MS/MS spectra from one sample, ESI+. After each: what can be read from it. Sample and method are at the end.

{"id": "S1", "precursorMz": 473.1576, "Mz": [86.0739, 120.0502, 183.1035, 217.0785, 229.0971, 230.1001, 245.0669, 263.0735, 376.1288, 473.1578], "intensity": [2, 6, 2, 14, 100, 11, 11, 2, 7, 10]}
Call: Unknown. Retention time: 157 s.

{"id": "S2", "precursorMz": 472.2322, "Mz": [86.0956, 110.0697, 116.0704, 130.0642, 132.0804, 159.0907, 175.1194, 225.1010, 244.1667, 245.1865, 270.1255, 382.6869, 470.2980, 472.2314], "intensity": [19, 9, 7, 6, 13, 18, 6, 5, 7, 13, 14, 15, 14, 100], "assignment": ["C5H12N+", "", "C5H10NO2+", "C9H8N+", "C9H10N+", "C10H11N2+", "", "C14H13N2O+", "", "C15H23N3+•", "", "", "", "C22H30N7O5+ (precursor)"]}
Call: Ion C22H30N7O5+, likely [M+H]+ of C22H29N7O5; structure open. This scan alone may not settle the call. Estimated probability 0.71. Retention time: 123 s.
Possible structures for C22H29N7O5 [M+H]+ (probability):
  NC(N)=NCCCC(NC(=O)C(Cc1c[nH]c2ccccc12)NC(=O)C1CCC(=O)N1)C(=O)O: 0.33
  something else: 0.67

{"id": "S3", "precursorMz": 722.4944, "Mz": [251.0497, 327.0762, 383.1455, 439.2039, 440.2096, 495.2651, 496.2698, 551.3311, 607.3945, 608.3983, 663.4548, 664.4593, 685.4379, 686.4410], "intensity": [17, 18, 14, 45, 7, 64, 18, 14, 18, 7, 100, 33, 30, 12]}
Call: Tentative composition C44H69NO5P+. Retention time: 572 s.

{"id": "S4", "precursorMz": 231.1691, "Mz": [86.0958, 95.0865, 131.0661, 132.9180, 146.9655, 151.9396, 164.0878, 174.0082, 175.9906, 184.1499, 185.1612, 185.9152, 211.1080, 231.1706], "intensity": [100, 7, 6, 9, 7, 6, 6, 7, 5, 8, 7, 10, 7, 34], "assignment": ["C5H12N+", "", "", "", "", "", "", "", "", "", "", "", "", "C11H23N2O3+ (precursor)"]}
Call: Ion C11H23N2O3+, likely [M+H]+ of C11H22N2O3; structure open. This scan alone may not settle the call. Estimated probability 0.72. Retention time: 694 s.
Possible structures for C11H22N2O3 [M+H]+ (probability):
  Leucylvaline, CC(C)CC(N)C(=O)NC(C(=O)O)C(C)C: 0.12
  H-Ile-Val-OH, CCC(C)C(N)C(=O)NC(C(=O)O)C(C)C: 0.03
  something else: 0.85

{"id": "S5", "precursorMz": 530.2968, "Mz": [120.0801, 127.0854, 129.1023, 131.0080, 143.9116, 155.0755, 165.0255, 208.8728, 229.1557, 230.1521, 250.1574, 250.8885, 274.0564, 274.1609], "intensity": [11, 26, 10, 11, 11, 18, 11, 11, 100, 12, 11, 11, 13, 17], "assignment": ["C8H10N+", "C6H11N2O+", "C6H13N2O+", "C3H3N2O4+", "", "", "", "", "C14H19N3+•", "C15H20NO+", "C18H20N+", "", "C11H8N5O4+", ""]}
Call: Tentative composition C27H40N5O6+. Estimated probability 0.58. Retention time: 675 s.
Possible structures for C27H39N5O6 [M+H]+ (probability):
  CCC(C)C(NC(=O)C1CCCN1C(=O)C(Cc1ccccc1)NC(=O)C1CCCN1C(=O)CN)C(=O)O: 0.29
  CC(C)CC(NC(=O)C1CCCN1C(=O)C(Cc1ccccc1)NC(=O)C1CCCN1C(=O)CN)C(=O)O: 0.05
  something else: 0.66

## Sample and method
Acquired on: maXis 4G
Sample: run type: blank
Data set: AMG Bloom Attack
